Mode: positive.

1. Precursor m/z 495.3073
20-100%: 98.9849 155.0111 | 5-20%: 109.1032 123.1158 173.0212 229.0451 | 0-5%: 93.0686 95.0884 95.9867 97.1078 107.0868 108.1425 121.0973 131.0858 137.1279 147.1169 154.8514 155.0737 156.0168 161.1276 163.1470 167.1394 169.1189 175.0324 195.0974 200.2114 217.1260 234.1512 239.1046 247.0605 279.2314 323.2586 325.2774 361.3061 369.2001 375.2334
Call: C24H48O8P+; most likely C24H47O8P as [M+H]+. No structure assigned. Likely class: Glycerophospholipids. Confidence 0.92. Retention time: 10.7 min.
Fragment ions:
- 229.0451 C6H14O7P+
- 173.0212 C3H10O6P+
- 123.1158 C9H15+
- 98.9849 H4O4P+
- 93.0686 C7H9+

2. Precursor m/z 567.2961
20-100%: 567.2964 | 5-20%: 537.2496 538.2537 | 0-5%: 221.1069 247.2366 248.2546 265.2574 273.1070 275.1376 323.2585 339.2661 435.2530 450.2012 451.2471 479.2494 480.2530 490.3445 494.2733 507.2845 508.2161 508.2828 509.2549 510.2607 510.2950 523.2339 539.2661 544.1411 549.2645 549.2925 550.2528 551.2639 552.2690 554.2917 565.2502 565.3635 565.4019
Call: Tentative composition C34H39N4O4+. Confidence 0.61. Retention time: 10.5 min.
Fragment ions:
- 567.2964 C34H39N4O4+ precursor
- 551.2639 C33H35N4O4+ (CH4 lost)
- 549.2925 C34H37N4O3+ (H2O lost)
- 539.2661 C32H35N4O4+ (C2H4 lost)
- 537.2496 C32H33N4O4+ (C2H6 lost)
- 523.2339 C31H31N4O4+ (C3H8 lost)
- 509.2549 C31H33N4O3+ (C3H6O lost)
- 494.2733 C33H36NO3+ (CH3N3O lost)
- 480.2530 C32H34NO3+ (C2H5N3O lost)
- 479.2494 C30H31N4O2+ (C4H8O2 lost)
- 451.2471 C29H31N4O+
- 275.1376 C15H19N2O3+
- 221.1069 C15H13N2+

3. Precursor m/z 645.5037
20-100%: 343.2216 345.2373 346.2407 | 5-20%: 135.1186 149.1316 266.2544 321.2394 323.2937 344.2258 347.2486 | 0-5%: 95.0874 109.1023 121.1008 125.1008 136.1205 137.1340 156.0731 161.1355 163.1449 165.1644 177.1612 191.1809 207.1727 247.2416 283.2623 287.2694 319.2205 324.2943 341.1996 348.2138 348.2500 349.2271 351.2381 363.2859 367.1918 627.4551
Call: By mass alone: 135.1186 C10H15+. Formula candidates: C35H69N2O8+ 0.11. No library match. Retention time: 10.6 min.

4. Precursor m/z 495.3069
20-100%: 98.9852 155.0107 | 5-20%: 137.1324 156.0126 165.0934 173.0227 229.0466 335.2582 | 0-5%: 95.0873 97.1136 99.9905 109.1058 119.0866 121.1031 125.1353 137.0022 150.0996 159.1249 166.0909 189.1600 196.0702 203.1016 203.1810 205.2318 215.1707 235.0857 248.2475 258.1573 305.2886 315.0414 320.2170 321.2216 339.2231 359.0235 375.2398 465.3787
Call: Tentative composition C24H48O8P+. Confidence 0.88. Retention time: 10.6 min.
Fragment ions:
- 335.2582 C21H35O3+
- 229.0466 C6H14O7P+
- 155.0107 C3H8O5P+
- 137.1324 C10H17+
- 98.9852 H4O4P+

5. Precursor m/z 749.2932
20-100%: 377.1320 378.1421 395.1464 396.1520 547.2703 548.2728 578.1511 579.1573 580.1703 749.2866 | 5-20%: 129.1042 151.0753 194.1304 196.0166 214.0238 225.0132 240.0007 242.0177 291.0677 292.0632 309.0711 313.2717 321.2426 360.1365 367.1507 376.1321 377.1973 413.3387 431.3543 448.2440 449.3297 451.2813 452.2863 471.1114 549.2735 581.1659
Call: [M+Na]+ of C42H46O11; a weak lead is CC(=CCOc1c2c(cc3occc13)OC1(C=C2)OC(CCC(C)=CCOc2c3ccoc3cc3oc(=O)ccc23)C(C)(C)O1)CCC(O)C(C)(C)O or something close to it. Likely class: Coumarins and derivatives. Confidence 0.50. Retention time: 10.9 min.
Structure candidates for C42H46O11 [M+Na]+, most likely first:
- 0.37 CC(=CCOc1c2c(cc3occc13)OC1(C=C2)OC(CCC(C)=CCOc2c3ccoc3cc3oc(=O)ccc23)C(C)(C)O1)CCC(O)C(C)(C)O
- 0.19 Paradisin A, CC(=CCOc1c2ccoc2cc2oc(=O)ccc12)CCC(OC(C)(C)C(O)CCC(C)=CCOc1c2ccoc2cc2oc(=O)ccc12)C(C)(C)O
- 0.04 CC(=CCOc1c2c(cc3ccoc13)OC1(C=C2)OC(CCC(C)=CCOc2c3ccoc3cc3oc(=O)ccc23)C(C)(C)O1)CCC(O)C(C)(C)O
- 0.40 other
Fragment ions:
- 749.2866 C42H46NaO11+ precursor
- 579.1573 C32H28NaO9+
- 471.1114 C27H19O8+
- 225.0132 C11H6NaO4+
- 151.0753 C9H11O2+

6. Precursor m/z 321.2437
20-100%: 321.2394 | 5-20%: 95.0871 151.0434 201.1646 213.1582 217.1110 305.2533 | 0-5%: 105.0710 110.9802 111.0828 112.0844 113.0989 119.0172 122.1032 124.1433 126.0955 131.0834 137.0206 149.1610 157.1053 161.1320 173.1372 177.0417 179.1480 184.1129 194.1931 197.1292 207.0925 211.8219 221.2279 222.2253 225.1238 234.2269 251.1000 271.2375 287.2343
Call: Composition C20H33O3+; not identified further. A better scan would help confirm this. Retention time: 10.7 min.

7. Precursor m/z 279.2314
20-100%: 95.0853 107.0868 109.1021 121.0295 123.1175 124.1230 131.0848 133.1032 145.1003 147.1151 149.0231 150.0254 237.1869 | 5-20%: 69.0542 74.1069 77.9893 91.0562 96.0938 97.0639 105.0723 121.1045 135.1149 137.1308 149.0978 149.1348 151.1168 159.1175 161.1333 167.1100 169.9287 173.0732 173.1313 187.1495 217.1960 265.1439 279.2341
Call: Composition C18H31O2+; not identified further. Retention time: 11.2 min.

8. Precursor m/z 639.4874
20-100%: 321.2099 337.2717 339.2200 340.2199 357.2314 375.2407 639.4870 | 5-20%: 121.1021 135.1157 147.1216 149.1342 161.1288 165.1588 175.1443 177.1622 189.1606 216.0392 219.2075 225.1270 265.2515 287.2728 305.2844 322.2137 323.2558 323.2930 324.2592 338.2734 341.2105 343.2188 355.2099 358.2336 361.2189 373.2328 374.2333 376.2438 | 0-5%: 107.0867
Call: By mass alone: 149.1342 C11H17+, 121.1021 C9H13+. No confident formula. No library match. Retention time: 10.5 min.

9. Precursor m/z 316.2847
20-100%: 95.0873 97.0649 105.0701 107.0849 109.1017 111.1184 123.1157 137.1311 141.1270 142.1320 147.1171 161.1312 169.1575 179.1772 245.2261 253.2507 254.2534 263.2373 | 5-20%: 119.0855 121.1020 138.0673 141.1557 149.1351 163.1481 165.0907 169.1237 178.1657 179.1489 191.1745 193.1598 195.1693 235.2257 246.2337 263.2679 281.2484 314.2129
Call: Tentative composition C18H38NO3+. Confidence 0.66. Retention time: 11.0 min.
Fragment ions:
- 281.2484 C18H33O2+ (H2O + NH3 lost)
- 263.2373 C18H31O+ (2 H2O + NH3 lost)
- 253.2507 C17H33O+ (CH5NO2 lost)
- 245.2261 C18H29+ (H9NO3 lost)
- 169.1575 C11H21O+
- 169.1237 C10H17O2+
- 163.1481 C12H19+
- 161.1312 C12H17+
- 147.1171 C11H15+
- 141.1270 C9H17O+
- 137.1311 C10H17+
- 123.1157 C9H15+
- 121.1020 C9H13+
- 119.0855 C9H11+
- 111.1184 C8H15+
- 109.1017 C8H13+
- 107.0849 C8H11+
- 105.0701 C8H9+
- 97.0649 C6H9O+
- 95.0873 C7H11+

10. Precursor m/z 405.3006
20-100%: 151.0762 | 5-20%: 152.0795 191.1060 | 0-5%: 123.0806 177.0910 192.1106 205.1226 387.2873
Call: [M+H]+ of C25H40O4; probably 11'-Carboxy-gamma-chromanol, Cc1c(O)cc2c(c1C)OC(C)(CCCC(C)CCCC(C)CCC(=O)O)CC2 or a near isomer. Likely class: Prenol lipids. Confidence 0.71. Retention time: 11.1 min.
Structure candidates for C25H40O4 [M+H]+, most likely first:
- 0.71 11'-Carboxy-gamma-chromanol, Cc1c(O)cc2c(c1C)OC(C)(CCCC(C)CCCC(C)CCC(=O)O)CC2
- 0.29 other
Fragment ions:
- 205.1226 C13H17O2+
- 191.1060 C12H15O2+
- 151.0762 C9H11O2+
- 123.0806 C8H11O+

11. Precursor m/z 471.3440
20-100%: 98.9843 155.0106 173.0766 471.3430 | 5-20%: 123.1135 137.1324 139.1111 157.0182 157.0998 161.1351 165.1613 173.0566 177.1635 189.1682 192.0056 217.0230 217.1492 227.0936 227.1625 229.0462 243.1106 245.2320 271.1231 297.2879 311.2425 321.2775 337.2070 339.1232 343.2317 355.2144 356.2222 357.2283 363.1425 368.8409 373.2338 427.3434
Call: Tentative composition C28H48NaO4+. Another ion of the same compound would help confirm this. Retention time: 10.9 min.

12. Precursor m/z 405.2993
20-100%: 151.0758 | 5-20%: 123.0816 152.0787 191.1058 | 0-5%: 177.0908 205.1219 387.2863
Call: [M+H]+ of C25H40O4; probably 11'-Carboxy-gamma-chromanol, Cc1c(O)cc2c(c1C)OC(C)(CCCC(C)CCCC(C)CCC(=O)O)CC2 or a near isomer. Likely class: Prenol lipids. Confidence 0.71. Retention time: 11.1 min.
Structure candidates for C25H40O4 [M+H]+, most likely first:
- 0.71 11'-Carboxy-gamma-chromanol, Cc1c(O)cc2c(c1C)OC(C)(CCCC(C)CCCC(C)CCC(=O)O)CC2
- 0.29 other
Fragment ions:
- 205.1219 C13H17O2+
- 191.1058 C12H15O2+
- 177.0908 C11H13O2+
- 151.0758 C9H11O2+
- 123.0816 C8H11O+

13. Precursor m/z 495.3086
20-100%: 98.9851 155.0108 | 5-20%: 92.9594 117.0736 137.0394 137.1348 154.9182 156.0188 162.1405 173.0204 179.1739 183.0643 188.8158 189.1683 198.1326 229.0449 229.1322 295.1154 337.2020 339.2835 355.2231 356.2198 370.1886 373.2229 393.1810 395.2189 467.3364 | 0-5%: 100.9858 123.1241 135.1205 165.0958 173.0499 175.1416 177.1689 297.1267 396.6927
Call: C24H48O8P+; most likely C24H47O8P as [M+H]+. No structure assigned. Likely class: Glycerophospholipids. A better scan would help confirm this. Confidence 0.89. Retention time: 10.8 min.
Fragment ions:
- 395.2189 C18H36O7P+
- 355.2231 C16H36O6P+
- 229.0449 C6H14O7P+
- 183.0643 C9H11O4+
- 173.0204 C3H10O6P+
- 155.0108 C3H8O5P+
- 100.9858 C3HO4+
- 98.9851 H4O4P+

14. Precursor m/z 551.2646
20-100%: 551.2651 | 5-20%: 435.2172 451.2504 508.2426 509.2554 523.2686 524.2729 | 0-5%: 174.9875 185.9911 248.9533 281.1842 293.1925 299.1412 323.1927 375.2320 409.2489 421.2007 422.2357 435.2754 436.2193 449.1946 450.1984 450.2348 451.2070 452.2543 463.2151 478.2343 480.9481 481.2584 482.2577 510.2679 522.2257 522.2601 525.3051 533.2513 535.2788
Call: Neutral losses: H2O to 533.2513, CO to 523.2686, C2H2O to 509.2554, C6H8O6 to 375.2320. Formula candidates: C33H35N4O4+ 0.12. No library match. Retention time: 11.4 min.

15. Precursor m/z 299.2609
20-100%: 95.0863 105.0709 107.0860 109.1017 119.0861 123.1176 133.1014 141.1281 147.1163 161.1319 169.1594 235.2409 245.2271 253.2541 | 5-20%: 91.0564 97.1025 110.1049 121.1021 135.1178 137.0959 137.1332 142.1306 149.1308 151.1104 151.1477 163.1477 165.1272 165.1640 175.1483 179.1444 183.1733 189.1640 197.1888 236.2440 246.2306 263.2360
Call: [M+H]+ of C18H34O3; best candidate, uncertain: 10-Oxooctadecanoic acid, CCCCCCCCC(=O)CCCCCCCCC(=O)O. A better scan would help confirm this. Confidence 0.57. Retention time: 10.7 min.
Structure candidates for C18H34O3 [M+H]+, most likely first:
- 0.57 10-Oxooctadecanoic acid, CCCCCCCCC(=O)CCCCCCCCC(=O)O
- 0.03 FA 18:1+1O, CCCCCCCCC1OC1CCCCCCCC(=O)O
- 0.40 other
Fragment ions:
- 263.2360 C18H31O+ (2 H2O lost)
- 253.2541 C17H33O+ (CH2O2 lost)
- 245.2271 C18H29+ (3 H2O lost)
- 235.2409 C17H31+ (CH2O2 + H2O lost)
- 197.1888 C13H25O+
- 183.1733 C12H23O+
- 169.1594 C11H21O+
- 165.1640 C12H21+
- 163.1477 C12H19+
- 161.1319 C12H17+
- 151.1477 C11H19+
- 151.1104 C10H15O+
- 149.1308 C11H17+
- 147.1163 C11H15+
- 141.1281 C9H17O+
- 137.1332 C10H17+
- 137.0959 C9H13O+
- 135.1178 C10H15+
- 133.1014 C10H13+
- 123.1176 C9H15+
- 121.1021 C9H13+
- 119.0861 C9H11+
- 109.1017 C8H13+
- 107.0860 C8H11+
- 105.0709 C8H9+
- 97.1025 C7H13+
- 95.0863 C7H11+

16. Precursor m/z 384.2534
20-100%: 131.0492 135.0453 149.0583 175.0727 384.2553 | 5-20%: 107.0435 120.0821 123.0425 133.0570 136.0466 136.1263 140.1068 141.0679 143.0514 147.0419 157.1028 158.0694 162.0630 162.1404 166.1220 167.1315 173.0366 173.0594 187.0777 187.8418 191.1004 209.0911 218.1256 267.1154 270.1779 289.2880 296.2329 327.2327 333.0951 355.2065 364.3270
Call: [M+H]+ of C24H33NO3; probably guineensine, CC(C)CNC(=O)C=CC=CCCCCCCC=Cc1ccc2c(c1)OCO2 or a near isomer. Likely class: Benzodioxoles. Confidence 0.88. Retention time: 11.0 min.
Structure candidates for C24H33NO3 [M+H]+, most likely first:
- 0.26 guineensine, CC(C)CNC(=O)C=CC=CCCCCCCC=Cc1ccc2c(c1)OCO2
- 0.03 CC(C)CCNC(=O)C=CC=CCCCCCC=Cc1ccc2c(c1)OCO2
- 0.71 other
Fragment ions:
- 384.2553 C24H34NO3+ precursor
- 327.2327 C22H31O2+ (C2H3NO lost)
- 173.0594 C11H9O2+
- 166.1220 C10H16NO+
- 157.1028 C12H13+
- 149.0583 C9H9O2+
- 140.1068 C8H14NO+
- 135.0453 C8H7O2+
- 131.0492 C9H7O+
- 123.0425 C7H7O2+
- 120.0821 C8H10N+

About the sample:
Species: Homo sapiens
MS platform: maXis
Study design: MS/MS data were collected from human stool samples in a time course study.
Method: maXis instrument, MS/MS
Material: stool
Title: Human Stool Study from Human Stool
Keywords: Human, Time Course, Stool
